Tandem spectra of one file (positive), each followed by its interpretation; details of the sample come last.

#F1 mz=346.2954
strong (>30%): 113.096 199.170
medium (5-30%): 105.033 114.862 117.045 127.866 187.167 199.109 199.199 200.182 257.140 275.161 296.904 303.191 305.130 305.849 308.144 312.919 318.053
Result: Ion formula probably C19H40NO4+. Retention 87 s.

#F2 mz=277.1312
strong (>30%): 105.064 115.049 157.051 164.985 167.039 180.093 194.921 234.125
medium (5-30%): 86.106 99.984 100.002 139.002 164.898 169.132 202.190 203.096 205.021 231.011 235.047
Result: Neutral losses: HNCO to 234.125. By mass alone: 115.049 C4H7N2O2+, 100.002 C3H2NO3+. Retention 105 s.

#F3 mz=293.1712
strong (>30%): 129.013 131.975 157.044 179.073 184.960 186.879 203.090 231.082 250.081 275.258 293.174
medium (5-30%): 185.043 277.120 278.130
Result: Ion formula probably C15H26NaO4+. Another ion of the same compound would help confirm this. Some main peaks are unassigned, so the spectrum may be mixed. Retention 83 s.

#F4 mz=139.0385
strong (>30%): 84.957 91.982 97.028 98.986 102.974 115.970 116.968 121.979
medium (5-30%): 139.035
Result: Ion formula probably C7H7O3+. This scan alone may not settle the call. Some main peaks are unassigned, so the spectrum may be mixed. Retention 90 s.

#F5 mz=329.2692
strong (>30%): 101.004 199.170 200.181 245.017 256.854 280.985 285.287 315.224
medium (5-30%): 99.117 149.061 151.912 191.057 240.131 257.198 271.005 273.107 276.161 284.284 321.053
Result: Ion formula probably C19H37O4+. Another ion of the same compound would help confirm this. Some main peaks are unassigned, so the spectrum may be mixed. Retention 85 s.

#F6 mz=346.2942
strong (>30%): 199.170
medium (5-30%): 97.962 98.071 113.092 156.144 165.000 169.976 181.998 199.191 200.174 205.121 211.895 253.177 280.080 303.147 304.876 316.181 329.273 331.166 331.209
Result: Ion formula probably C19H40NO4+. This spectrum alone may not be enough to confirm it. Some main peaks are unassigned, so the spectrum may be mixed. Retention 52 s.

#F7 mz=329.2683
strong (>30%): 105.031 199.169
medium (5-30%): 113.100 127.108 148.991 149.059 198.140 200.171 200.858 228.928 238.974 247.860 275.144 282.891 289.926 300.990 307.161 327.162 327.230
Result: Ion formula probably C19H37O4+. Some main peaks are unassigned, so the spectrum may be mixed. Retention 118 s.

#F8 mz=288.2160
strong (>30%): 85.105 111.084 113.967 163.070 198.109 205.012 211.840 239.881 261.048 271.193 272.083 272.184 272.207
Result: Ion formula probably C15H30NO4+. This scan alone may not settle the call. Some main peaks are unassigned, so the spectrum may be mixed. Retention 83 s.

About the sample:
Study organism: Homo sapiens
Acquired on: maXis
Preparation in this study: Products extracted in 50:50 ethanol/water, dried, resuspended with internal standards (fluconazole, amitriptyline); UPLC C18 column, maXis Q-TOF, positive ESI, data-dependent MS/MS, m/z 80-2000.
Method: UPLC-Q-TOF maXis positive mode
Material: personal beauty product
Dataset: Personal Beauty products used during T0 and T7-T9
